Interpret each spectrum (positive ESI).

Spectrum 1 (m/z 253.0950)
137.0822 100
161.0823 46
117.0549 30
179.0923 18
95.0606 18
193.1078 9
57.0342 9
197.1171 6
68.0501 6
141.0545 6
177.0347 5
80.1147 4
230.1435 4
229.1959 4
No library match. Formula: undetermined. Fragments with one fitting formula: 161.0823 C8H9N4+, 137.0822 C6H9N4+, 117.0549 C5H9O3+, 95.0606 C5H7N2+, 68.0501 C4H6N+, 57.0342 C3H5O+. tR 1053 s.

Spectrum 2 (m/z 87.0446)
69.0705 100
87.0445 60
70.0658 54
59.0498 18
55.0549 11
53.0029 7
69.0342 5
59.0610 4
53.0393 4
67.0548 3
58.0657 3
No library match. Formula: undetermined. Precursor loses CO to 59.0498. Fragments with one fitting formula: 59.0498 C3H7O+, 55.0549 C4H7+. tR 1055 s.

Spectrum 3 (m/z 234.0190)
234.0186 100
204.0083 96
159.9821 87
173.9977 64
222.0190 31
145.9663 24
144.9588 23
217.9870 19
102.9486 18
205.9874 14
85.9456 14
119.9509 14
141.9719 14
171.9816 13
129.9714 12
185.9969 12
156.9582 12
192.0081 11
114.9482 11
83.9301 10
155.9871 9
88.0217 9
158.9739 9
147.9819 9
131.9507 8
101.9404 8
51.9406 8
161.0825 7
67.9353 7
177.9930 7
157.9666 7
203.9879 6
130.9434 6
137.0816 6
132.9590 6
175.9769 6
Likely inorganic or metal-containing ion. tR 1057 s.

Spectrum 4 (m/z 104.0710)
56.0502 100 C3H6N+ loss of CH4O2
58.0658 19 C3H8N+ loss of CH2O2
74.0607 14 C3H8NO+ loss of CH2O
57.0342 8 C3H5O+ loss of CH5NO
76.0268 7
86.0605 7 C4H8NO+ loss of H2O
104.0709 7 C4H10NO2+ (precursor)
87.0321 4
59.0373 3
60.0452 2
68.0502 2
85.0319 2
Likely formula C4H9NO2 ([M+H]+, ion C4H10NO2+). tR 1057 s.

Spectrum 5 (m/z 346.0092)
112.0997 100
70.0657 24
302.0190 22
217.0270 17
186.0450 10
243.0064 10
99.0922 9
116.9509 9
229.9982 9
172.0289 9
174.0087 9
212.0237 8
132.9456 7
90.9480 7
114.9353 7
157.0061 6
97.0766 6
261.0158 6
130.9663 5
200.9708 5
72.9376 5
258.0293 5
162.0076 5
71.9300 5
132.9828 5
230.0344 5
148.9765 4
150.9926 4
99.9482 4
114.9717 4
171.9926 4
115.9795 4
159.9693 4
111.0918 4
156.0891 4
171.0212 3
Likely iron adduct ion: FeC10H14N2O8+. A better scan would help confirm this. tR 1059 s.

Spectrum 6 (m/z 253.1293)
137.0823 100 C6H9N4+
161.0823 37 C8H9N4+ loss of C3H8O3
117.0548 34 C5H9O3+
253.1293 21 C11H17N4O3+ (precursor)
179.0928 19 C8H11N4O+ loss of C3H6O2
95.0609 18 C5H7N2+
197.1178 7
57.0342 7 C3H5O+
177.0335 7
68.0501 6 C4H6N+
120.0558 5 C6H6N3+
193.1083 5 C9H13N4O+ loss of C2H4O2
222.8502 5
222.8695 5
151.0975 4 C7H11N4+
179.1080 4
141.0549 3
57.0707 3
167.8666 3
109.9322 3
110.0720 3
Tentative composition C11H17N4O3+. tR 1064 s.

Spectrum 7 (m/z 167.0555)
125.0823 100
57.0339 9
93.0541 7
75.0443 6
Tentative composition C5H11O6+. Much of the strong signal is not assigned to this ion. tR 1069 s.

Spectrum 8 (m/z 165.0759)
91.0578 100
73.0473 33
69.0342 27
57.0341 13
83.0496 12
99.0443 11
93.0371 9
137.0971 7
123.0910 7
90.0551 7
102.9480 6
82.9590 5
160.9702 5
Likely formula C6H12O5 ([M+H]+, ion C6H13O5+). Much of the strong signal is not assigned to this ion. tR 1075 s.

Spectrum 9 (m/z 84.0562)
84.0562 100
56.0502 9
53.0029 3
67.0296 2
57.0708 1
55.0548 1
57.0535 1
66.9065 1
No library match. Formula: undetermined. Precursor loses NH3 to 67.0296. Fragments with one fitting formula: 67.0296 C3H3N2+, 56.0502 C3H6N+, 55.0548 C4H7+. tR 1078 s.

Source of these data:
MS platform: Q Exactive HF
Run type: blank
Dataset: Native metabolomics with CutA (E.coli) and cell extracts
